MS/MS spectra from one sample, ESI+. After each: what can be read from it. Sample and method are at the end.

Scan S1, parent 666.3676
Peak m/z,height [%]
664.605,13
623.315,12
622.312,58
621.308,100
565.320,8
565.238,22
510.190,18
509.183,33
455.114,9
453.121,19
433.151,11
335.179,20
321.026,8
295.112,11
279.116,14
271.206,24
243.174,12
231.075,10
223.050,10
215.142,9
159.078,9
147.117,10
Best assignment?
Neutral losses: C2H7N to 621.308. By mass alone: 147.117 C11H15+. Elutes at 13.5 min.

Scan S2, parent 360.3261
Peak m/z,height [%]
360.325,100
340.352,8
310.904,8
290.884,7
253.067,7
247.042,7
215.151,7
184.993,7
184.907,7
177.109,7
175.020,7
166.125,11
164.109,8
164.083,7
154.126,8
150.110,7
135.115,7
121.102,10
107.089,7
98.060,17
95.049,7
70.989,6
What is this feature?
Tentative composition C22H43NNaO+. This ion alone may not settle the call. Elutes at 13.5 min.

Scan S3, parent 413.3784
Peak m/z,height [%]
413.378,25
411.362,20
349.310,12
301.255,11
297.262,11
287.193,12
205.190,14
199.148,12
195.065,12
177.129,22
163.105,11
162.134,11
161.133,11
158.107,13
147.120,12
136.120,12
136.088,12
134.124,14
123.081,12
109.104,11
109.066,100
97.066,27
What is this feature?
Tentative composition C29H49O+. Elutes at 15.2 min.

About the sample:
Source: Homo sapiens
Instrument: maXis
Study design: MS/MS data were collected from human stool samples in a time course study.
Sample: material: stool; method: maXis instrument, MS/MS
Dataset: Human Stool Study from Human Stool
Repository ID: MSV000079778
